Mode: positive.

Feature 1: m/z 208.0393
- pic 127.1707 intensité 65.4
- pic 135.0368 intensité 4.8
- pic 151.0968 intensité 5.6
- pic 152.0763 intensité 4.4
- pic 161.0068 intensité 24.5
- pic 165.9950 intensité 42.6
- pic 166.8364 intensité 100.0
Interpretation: Reads as inorganic or metal-containing ion. A better scan would help confirm this. Estimated probability 0.71. Retention 20.2 min.

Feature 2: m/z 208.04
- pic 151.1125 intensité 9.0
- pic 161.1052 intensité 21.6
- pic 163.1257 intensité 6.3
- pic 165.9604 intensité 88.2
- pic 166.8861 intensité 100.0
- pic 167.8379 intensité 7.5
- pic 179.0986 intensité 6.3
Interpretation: Reads as inorganic or metal-containing ion. A better scan would help confirm this. Estimated probability 0.78. Retention 19.9 min.

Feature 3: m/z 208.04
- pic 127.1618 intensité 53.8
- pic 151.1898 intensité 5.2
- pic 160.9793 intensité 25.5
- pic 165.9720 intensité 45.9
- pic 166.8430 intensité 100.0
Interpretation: Reads as inorganic or metal-containing ion. Estimated probability 0.80. Retention 19.7 min.

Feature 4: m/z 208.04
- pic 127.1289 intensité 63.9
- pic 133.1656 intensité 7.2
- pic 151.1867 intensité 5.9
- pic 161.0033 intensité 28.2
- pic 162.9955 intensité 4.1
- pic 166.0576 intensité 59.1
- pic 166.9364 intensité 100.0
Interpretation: Reads as inorganic or metal-containing ion. A better scan would help confirm this. Estimated probability 0.77. Retention 20.1 min.

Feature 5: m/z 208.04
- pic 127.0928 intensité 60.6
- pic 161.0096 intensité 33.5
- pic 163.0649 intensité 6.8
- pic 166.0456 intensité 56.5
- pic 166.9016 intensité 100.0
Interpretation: Reads as inorganic or metal-containing ion. A better scan would help confirm this. Estimated probability 0.78. Retention 19.9 min.

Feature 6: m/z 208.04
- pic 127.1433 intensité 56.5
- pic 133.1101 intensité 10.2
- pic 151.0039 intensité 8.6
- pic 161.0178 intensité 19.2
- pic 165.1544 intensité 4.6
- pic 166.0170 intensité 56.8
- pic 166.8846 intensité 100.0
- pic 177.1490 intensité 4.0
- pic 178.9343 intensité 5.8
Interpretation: Reads as inorganic or metal-containing ion. A better scan would help confirm this. Estimated probability 0.77. Retention 19.8 min.

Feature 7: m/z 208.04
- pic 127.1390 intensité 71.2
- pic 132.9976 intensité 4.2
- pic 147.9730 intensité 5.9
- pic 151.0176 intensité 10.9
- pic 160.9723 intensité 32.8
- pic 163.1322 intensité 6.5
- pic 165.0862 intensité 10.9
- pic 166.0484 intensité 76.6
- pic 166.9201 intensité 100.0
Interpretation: Reads as inorganic or metal-containing ion. A better scan would help confirm this. Estimated probability 0.78. Retention 19.7 min.

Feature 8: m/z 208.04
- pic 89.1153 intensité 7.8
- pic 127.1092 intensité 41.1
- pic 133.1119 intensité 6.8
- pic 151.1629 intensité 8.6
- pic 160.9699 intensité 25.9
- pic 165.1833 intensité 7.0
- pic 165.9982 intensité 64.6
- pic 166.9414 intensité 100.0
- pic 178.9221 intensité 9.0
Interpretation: Reads as inorganic or metal-containing ion. A better scan would help confirm this. Estimated probability 0.78. Retention 20.2 min.

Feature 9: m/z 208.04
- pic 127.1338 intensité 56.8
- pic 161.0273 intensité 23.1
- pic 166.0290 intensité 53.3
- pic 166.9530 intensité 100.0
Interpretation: Reads as inorganic or metal-containing ion. A better scan would help confirm this. Estimated probability 0.76. Retention 20.3 min.

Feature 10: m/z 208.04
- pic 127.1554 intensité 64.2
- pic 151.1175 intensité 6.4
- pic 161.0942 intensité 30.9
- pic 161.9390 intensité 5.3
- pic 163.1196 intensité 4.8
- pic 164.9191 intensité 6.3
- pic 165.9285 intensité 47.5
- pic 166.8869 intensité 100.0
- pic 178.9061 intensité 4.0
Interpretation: Reads as inorganic or metal-containing ion. A better scan would help confirm this. Estimated probability 0.66. Retention 20.3 min.

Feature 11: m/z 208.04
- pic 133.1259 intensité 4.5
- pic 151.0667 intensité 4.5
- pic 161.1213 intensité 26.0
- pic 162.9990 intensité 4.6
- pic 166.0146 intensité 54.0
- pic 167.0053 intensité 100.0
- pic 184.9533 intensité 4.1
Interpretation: Reads as inorganic or metal-containing ion. A better scan would help confirm this. Estimated probability 0.75. Retention 20.0 min.

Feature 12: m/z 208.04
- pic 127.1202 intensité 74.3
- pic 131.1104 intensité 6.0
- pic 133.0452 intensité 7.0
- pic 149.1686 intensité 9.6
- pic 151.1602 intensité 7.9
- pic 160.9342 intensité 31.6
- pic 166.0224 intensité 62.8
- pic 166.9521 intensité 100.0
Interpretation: Reads as inorganic or metal-containing ion. A better scan would help confirm this. Estimated probability 0.78. Retention 19.8 min.

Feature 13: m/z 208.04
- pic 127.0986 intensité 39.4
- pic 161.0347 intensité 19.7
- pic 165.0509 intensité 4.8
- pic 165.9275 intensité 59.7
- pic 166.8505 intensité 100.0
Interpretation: Reads as inorganic or metal-containing ion. A better scan would help confirm this. Estimated probability 0.75. Retention 20.3 min.

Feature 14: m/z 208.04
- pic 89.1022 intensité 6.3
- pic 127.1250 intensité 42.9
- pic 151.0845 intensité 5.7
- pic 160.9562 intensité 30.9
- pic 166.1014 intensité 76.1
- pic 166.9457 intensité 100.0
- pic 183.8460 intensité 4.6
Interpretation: Reads as inorganic or metal-containing ion. A better scan would help confirm this. Estimated probability 0.76. Retention 19.7 min.

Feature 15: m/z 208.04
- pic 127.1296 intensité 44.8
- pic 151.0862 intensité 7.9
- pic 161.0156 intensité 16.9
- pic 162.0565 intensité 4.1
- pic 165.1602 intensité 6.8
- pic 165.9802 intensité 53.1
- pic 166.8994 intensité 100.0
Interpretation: Reads as inorganic or metal-containing ion. A better scan would help confirm this. Estimated probability 0.78. Retention 19.9 min.

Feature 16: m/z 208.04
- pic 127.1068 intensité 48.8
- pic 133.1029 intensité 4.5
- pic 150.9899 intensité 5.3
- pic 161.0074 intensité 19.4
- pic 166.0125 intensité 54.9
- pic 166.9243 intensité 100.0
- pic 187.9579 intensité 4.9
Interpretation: Reads as inorganic or metal-containing ion. A better scan would help confirm this. Estimated probability 0.75. Retention 19.9 min.

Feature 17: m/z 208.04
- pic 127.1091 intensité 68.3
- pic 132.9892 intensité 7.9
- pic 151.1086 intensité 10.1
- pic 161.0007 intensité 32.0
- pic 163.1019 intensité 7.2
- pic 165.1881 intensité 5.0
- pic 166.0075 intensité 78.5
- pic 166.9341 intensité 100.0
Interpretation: Reads as inorganic or metal-containing ion. A better scan would help confirm this. Estimated probability 0.76. Retention 19.9 min.

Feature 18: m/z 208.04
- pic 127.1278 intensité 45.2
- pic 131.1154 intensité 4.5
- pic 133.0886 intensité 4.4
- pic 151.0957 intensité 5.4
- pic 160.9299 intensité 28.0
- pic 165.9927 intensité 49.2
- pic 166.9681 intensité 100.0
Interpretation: Reads as inorganic or metal-containing ion. A better scan would help confirm this. Estimated probability 0.78. Retention 19.7 min.

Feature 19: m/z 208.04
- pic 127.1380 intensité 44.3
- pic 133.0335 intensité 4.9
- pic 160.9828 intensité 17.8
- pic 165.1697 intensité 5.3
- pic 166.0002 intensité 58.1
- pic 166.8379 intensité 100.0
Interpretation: Reads as inorganic or metal-containing ion. A better scan would help confirm this. Estimated probability 0.70. Retention 20.4 min.

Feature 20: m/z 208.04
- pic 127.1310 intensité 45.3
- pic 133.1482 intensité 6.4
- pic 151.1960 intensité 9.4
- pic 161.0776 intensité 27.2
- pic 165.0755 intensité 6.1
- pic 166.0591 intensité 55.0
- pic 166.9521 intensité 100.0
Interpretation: Reads as inorganic or metal-containing ion. A better scan would help confirm this. Estimated probability 0.74. Retention 19.8 min.

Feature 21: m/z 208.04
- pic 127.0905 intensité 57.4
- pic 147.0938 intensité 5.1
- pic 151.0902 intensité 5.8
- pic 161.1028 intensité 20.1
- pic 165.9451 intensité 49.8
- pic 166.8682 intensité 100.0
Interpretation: Reads as inorganic or metal-containing ion. A better scan would help confirm this. Estimated probability 0.74. Retention 20.4 min.

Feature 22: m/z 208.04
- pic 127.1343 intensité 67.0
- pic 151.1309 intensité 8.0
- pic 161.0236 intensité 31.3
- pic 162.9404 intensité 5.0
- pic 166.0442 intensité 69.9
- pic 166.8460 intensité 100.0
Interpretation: Reads as inorganic or metal-containing ion. A better scan would help confirm this. Estimated probability 0.66. Retention 20.3 min.

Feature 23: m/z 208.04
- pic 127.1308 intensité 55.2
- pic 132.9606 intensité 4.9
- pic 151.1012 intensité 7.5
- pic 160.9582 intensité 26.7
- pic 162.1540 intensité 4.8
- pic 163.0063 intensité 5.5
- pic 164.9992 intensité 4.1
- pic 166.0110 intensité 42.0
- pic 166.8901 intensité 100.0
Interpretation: Reads as inorganic or metal-containing ion. A better scan would help confirm this. Estimated probability 0.75. Retention 19.8 min.

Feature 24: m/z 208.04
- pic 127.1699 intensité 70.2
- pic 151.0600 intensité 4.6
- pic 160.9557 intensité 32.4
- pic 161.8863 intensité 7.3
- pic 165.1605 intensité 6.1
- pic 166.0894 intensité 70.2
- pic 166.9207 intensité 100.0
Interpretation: Reads as inorganic or metal-containing ion. A better scan would help confirm this. Estimated probability 0.78. Retention 20.2 min.

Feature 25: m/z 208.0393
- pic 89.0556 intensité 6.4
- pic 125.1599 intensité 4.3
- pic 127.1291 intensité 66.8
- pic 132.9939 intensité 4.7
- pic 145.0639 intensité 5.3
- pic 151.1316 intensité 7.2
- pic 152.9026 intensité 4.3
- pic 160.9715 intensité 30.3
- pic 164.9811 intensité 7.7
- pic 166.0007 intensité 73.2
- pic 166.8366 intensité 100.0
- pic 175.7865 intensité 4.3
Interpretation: Reads as inorganic or metal-containing ion. A better scan would help confirm this. Estimated probability 0.78. Retention 20.2 min.

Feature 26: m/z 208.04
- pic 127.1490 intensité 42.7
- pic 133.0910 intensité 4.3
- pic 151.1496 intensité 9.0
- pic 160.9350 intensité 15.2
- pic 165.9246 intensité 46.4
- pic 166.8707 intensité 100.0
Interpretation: Reads as inorganic or metal-containing ion. A better scan would help confirm this. Estimated probability 0.76. Retention 20.1 min.

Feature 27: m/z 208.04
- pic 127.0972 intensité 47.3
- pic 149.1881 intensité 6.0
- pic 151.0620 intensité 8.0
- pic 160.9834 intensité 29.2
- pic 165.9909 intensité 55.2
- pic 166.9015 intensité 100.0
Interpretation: Reads as inorganic or metal-containing ion. A better scan would help confirm this. Estimated probability 0.78. Retention 19.8 min.

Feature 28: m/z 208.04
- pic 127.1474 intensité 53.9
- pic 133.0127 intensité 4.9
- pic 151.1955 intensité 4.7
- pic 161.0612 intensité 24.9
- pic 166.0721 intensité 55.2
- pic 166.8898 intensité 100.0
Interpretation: Reads as inorganic or metal-containing ion. A better scan would help confirm this. Estimated probability 0.75. Retention 20.3 min.

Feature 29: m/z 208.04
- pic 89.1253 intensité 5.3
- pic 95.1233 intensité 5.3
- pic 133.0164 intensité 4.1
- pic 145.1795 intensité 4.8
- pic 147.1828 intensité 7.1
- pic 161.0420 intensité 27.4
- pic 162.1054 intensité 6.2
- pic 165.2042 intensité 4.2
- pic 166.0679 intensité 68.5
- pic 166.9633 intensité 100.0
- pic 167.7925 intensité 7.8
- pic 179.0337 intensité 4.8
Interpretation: Reads as inorganic or metal-containing ion. A better scan would help confirm this. Estimated probability 0.76. Retention 20.2 min.

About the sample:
Species: Thalassiosira pseudonana
Acquired on: Thermo Scientific LTQ FT Ultra
Sample: method: reverse phase LC, LTQ FT Ultra, ESI positive; extract: 90:10 water:acetonitrile
Dataset: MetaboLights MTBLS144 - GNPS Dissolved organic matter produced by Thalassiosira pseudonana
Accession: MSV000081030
